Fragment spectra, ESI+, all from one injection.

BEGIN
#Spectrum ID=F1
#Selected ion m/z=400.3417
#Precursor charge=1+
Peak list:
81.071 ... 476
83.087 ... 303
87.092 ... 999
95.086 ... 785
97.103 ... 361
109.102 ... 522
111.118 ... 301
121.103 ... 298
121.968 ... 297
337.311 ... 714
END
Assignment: C23H46NO4+; most likely C23H42O4 as [M+NH4]+. No structure assigned. (p = 0.95). Retention 5.9 min.
Fragment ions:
- 81.071 C6H9+
- 83.087 C6H11+
- 95.086 C7H11+
- 109.102 C8H13+
- 111.118 C8H15+
- 337.311 C22H41O2+ (CH5NO2 lost)

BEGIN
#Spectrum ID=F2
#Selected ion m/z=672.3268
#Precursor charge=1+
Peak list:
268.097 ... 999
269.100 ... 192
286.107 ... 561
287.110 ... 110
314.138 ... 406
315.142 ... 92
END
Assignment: Tentative formulas, best first: C34H52NNaO9P+, score 0.13. Retention 4.7 min.

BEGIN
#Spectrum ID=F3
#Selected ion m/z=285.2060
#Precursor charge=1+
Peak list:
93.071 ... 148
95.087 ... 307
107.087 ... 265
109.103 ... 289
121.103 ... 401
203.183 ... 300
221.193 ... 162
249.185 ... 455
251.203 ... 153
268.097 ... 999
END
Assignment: The ion is C16H29O4+. Retention 5.0 min.

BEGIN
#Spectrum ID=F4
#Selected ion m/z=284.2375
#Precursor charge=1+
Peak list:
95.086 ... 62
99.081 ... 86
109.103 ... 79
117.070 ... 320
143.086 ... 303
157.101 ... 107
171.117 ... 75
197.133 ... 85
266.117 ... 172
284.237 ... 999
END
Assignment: Fragments with one fitting formula: 171.117 C13H15+, 157.101 C12H13+, 143.086 C11H11+, 117.070 C9H9+, 95.086 C7H11+. Retention 4.5 min.

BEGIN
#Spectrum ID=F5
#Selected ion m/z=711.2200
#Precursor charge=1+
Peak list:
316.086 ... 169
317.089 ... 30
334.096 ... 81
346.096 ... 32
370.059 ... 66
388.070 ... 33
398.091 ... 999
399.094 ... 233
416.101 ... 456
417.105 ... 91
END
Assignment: Tentative formulas, best first: C26H39N4O19+, score 0.11. Retention 4.8 min.

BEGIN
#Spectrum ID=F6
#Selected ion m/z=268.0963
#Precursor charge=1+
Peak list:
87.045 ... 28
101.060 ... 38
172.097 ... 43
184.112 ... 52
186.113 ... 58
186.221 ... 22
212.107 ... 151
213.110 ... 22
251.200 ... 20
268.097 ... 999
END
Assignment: Ion formula probably C16H14NO3+. This scan alone may not settle the call. (p = 0.89). Retention 4.9 min.
Ranked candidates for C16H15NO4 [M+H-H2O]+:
- Coumarin 343, O=C(O)c1cc2cc3c4c(c2oc1=O)CCCN4CCC3, p=0.30
- other, p=0.70
Fragment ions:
- 87.045 C4H7O2+
- 184.112 C13H14N+ (C3O3 lost)
- 212.107 C14H14NO+ (C2O2 lost)
- 268.097 C16H14NO3+ (precursor)

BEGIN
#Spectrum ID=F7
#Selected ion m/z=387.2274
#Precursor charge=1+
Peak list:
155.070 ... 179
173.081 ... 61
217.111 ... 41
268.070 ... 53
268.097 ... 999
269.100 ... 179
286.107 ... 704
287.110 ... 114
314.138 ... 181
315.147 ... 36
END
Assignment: Tentative formulas, best first: C22H31N2O4+, score 0.13. Retention 4.7 min.

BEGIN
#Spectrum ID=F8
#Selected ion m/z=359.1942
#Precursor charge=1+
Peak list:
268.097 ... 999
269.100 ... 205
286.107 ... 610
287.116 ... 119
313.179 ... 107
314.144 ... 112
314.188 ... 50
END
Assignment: Ion formula probably C20H27N2O4+. Some main peaks are unassigned, so the spectrum may be mixed. Retention 5.0 min.

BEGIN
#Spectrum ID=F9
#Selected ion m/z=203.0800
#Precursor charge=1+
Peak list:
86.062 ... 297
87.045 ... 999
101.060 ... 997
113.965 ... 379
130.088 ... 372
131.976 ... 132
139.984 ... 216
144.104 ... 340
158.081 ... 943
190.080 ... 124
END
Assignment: Fragments with one fitting formula: 101.060 C5H9O2+, 87.045 C4H7O2+. Retention 3.8 min.

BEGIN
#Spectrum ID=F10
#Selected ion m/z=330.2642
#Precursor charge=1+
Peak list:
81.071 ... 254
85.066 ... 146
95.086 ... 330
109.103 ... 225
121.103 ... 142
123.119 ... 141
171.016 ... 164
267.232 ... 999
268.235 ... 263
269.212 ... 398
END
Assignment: C18H36NO4+; most likely C18H32O4 as [M+NH4]+. No structure assigned. (p = 0.85). Retention 5.3 min.
Fragment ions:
- 81.071 C6H9+
- 95.086 C7H11+
- 267.232 C17H31O2+ (CH5NO2 lost)
- 269.212 C16H29O3+ (C2H7NO lost)

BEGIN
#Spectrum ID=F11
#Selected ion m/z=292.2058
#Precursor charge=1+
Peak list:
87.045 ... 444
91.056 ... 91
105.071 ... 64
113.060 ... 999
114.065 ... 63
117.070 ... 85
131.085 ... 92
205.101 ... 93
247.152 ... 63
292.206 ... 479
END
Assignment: The ion is C21H26N+. This scan alone may not settle the call. Some main peaks are unassigned, so the spectrum may be mixed. Retention 4.1 min.

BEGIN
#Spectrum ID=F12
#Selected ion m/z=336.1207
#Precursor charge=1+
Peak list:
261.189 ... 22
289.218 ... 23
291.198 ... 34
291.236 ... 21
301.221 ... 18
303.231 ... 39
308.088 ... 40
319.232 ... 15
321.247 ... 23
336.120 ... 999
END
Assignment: The ion is C18H19NNaO4+. This ion alone may not settle the call. Retention 5.3 min.

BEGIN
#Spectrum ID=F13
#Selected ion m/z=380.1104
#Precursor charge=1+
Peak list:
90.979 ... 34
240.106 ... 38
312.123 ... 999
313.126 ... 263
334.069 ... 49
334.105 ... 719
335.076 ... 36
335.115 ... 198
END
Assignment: C19H19NNaO6+; most likely C19H19NO6 as [M+Na]+. No structure assigned. This ion alone may not settle the call. (p = 0.82). Retention 3.7 min.
Fragment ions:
- 334.069 C17H13NNaO5+ (C2H6O lost)
- 334.105 C18H17NNaO4+ (CH2O2 lost)
- 335.115 C18H18NNaO4+•

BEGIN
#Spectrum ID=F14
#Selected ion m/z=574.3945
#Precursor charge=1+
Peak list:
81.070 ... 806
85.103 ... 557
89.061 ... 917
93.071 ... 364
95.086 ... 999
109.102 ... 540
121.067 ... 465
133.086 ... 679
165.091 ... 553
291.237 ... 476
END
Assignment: Ion formula probably C30H56NO9+. This scan alone may not settle the call. (p = 0.79). Retention 5.6 min.
Fragment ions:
- 81.070 C6H9+
- 95.086 C7H11+
- 109.102 C8H13+
- 133.086 C6H13O3+
- 165.091 C10H13O2+

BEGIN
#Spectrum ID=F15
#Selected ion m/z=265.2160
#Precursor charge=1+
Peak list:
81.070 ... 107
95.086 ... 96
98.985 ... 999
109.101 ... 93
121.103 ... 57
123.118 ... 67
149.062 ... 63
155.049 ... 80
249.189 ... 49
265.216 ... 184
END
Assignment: Ion formula probably C17H29O2+. This ion alone may not settle the call. Some main peaks are unassigned, so the spectrum may be mixed. Retention 5.2 min.

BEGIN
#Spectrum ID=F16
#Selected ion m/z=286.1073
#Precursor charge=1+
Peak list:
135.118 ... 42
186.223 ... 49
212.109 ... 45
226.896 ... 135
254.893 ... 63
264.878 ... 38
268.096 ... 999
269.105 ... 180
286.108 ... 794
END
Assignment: The ion is C16H16NO4+. This scan alone may not settle the call. Retention 4.3 min.

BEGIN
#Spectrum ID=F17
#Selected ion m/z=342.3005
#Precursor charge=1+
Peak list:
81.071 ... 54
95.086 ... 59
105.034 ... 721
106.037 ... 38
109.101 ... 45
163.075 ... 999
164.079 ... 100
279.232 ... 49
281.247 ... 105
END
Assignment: Ion formula probably C20H40NO3+. Retention 5.4 min.

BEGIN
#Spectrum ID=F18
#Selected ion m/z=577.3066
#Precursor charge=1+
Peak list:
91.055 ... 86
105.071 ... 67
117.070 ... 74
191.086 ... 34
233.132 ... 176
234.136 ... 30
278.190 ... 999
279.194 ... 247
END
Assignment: Fragments with one fitting formula: 117.070 C9H9+, 91.055 C7H7+. Retention 4.3 min.

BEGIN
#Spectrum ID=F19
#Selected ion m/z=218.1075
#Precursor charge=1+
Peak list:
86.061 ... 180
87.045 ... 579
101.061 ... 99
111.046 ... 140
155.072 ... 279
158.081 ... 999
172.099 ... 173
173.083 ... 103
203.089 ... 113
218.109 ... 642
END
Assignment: Fragments with one fitting formula: 86.061 C4H8NO+. Retention 3.8 min.

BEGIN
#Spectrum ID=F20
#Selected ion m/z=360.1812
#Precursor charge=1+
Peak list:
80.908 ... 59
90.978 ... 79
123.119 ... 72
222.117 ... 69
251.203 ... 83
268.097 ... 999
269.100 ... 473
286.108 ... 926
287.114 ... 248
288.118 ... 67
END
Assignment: The ion is C20H26NO5+. This scan alone may not settle the call. Retention 5.1 min.

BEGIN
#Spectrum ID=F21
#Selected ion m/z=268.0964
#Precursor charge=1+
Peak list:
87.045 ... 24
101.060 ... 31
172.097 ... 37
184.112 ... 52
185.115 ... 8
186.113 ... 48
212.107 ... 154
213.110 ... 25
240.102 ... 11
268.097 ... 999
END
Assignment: Fragments with one fitting formula: 101.060 C5H9O2+, 87.045 C4H7O2+. Retention 4.4 min.

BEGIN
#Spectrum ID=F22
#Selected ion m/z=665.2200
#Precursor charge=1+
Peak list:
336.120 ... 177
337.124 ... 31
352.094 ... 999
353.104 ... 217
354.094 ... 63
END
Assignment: Tentative formulas, best first: C33H38NaO13+, score 0.31; C28H42O16P+, score 0.23. Retention 4.7 min.

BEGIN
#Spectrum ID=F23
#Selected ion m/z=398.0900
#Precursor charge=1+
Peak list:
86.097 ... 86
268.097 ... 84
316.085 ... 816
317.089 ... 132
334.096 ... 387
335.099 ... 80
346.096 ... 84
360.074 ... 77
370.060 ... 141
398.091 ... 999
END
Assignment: Neutral losses: C2H4 to 370.060. Fragments with one fitting formula: 86.097 C5H12N+. Retention 4.7 min.

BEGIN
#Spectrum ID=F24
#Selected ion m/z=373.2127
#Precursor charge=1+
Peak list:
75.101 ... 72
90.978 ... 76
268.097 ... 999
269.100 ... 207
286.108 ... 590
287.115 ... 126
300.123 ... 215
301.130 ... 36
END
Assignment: Tentative formulas, best first: C21H29N2O4+, score 0.16. Retention 4.3 min.

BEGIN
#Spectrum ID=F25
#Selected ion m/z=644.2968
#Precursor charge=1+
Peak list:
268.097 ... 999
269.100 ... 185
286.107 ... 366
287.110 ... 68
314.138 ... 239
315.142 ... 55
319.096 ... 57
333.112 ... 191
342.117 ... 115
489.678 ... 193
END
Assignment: Likely Coumarin 314, CCOC(=O)c1cc2cc3c4c(c2oc1=O)CCCN4CCC3 (C18H19NO4, [2M+NH4]+). Likely class: Coumarins and derivatives. This ion alone may not settle the call. (p = 0.89). Retention 4.7 min.
Fragment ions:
- 268.097 C16H14NO3+
- 286.107 C16H16NO4+
- 314.138 C18H20NO4+
- 342.117 C25H14N2+•

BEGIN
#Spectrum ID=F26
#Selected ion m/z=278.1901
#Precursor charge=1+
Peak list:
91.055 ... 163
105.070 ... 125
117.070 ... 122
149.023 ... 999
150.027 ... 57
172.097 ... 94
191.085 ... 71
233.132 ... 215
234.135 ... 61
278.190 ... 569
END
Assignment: The ion is C20H24N+. Retention 5.7 min.

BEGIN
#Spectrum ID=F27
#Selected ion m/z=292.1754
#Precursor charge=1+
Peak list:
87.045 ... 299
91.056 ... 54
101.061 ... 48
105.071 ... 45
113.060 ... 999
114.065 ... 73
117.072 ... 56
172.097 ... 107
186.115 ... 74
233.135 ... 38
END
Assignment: Ion formula probably C13H26NO6+. (p = 0.66). Retention 4.0 min.
Fragment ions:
- 87.045 C4H7O2+
- 113.060 C6H9O2+
- 172.097 C8H14NO3+

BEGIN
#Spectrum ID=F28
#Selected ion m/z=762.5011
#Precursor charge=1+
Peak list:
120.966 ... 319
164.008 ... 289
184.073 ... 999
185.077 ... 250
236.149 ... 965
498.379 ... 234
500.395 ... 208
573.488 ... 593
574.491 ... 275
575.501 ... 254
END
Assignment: Ion formula probably C41H74NNaO8P+. This ion alone may not settle the call. (p = 0.65). Retention 5.6 min.
Fragment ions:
- 164.008 C2H8NNaO4P+
- 236.149 C10H22NO5+
- 575.501 C35H68NaO4+

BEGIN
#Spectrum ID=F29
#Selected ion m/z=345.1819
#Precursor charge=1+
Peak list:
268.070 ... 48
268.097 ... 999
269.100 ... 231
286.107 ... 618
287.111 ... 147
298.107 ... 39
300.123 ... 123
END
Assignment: Ion formula probably C19H25N2O4+. (p = 0.77). Retention 4.4 min.
Ranked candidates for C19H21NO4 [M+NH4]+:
- CCCOC(=O)c1cccc(N2C(=O)C3C4CCC(C4)C3C2=O)c1, p=0.12
- CC(C)OC(=O)c1cccc(N2C(=O)C3C4CCC(C4)C3C2=O)c1, p=0.08
- CC(C)OC(=O)c1cc2cc3c4c(c2oc1=O)CCCN4CCC3, p=0.04
- other, p=0.76
Fragment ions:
- 268.097 C16H14NO3+ (C3H11NO lost)
- 286.107 C16H16NO4+ (C3H9N lost)
- 300.123 C17H18NO4+ (C2H7N lost)

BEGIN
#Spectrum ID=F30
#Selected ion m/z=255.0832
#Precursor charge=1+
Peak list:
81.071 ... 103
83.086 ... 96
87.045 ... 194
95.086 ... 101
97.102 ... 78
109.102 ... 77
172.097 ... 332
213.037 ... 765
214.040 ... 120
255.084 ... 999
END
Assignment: Neutral losses: C3H6 to 213.037. Fragments with one fitting formula: 97.102 C7H13+, 95.086 C7H11+, 87.045 C4H7O2+, 83.086 C6H11+, 81.071 C6H9+. Retention 5.5 min.

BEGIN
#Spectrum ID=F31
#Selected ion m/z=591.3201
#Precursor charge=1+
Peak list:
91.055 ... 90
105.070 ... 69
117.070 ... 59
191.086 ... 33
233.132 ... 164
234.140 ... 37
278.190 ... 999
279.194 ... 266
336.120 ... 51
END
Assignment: Ion formula probably C38H43N2O4+. (p = 0.71). Retention 4.8 min.
Fragment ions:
- 91.055 C7H7+
- 105.070 C8H9+
- 117.070 C9H9+
- 233.132 C18H17+
- 278.190 C20H24N+

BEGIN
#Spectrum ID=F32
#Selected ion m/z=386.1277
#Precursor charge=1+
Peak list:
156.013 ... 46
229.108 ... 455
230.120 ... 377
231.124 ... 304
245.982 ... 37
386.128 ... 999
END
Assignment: C18H20N5O3S+; most likely C18H19N5O3S as [M+H]+. No structure assigned. (p = 0.84). Retention 4.0 min.
Ranked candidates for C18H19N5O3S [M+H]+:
- Nc1ccc(S(=O)(=O)Nc2nc3ccccc3nc2N2CCOCC2)cc1, p=0.30
- other, p=0.70
Fragment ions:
- 229.108 C12H13N4O+
- 231.124 C12H15N4O+
- 386.128 C18H20N5O3S+ (precursor)

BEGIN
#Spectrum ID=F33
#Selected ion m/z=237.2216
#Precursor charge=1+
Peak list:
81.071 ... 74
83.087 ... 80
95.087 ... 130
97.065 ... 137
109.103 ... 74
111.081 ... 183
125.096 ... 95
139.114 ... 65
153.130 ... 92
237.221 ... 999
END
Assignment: The ion is C16H29O+. This scan alone may not settle the call. Retention 5.7 min.

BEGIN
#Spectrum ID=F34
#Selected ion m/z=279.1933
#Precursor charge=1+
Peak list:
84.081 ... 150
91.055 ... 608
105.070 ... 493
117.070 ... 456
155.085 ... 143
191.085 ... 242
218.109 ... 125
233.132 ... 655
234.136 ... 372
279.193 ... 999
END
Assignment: Ion formula probably C20H24N+. The selected precursor is its M+1 isotope peak. (p = 0.69). Retention 3.8 min.

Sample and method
Mass spectrometer: Q-Exactive
Study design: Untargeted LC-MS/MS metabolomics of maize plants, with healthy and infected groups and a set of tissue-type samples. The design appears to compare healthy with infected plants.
This injection: run type: pooled QC; method: Q-Exactive LC-MS/MS
Title: 3D-Maize I
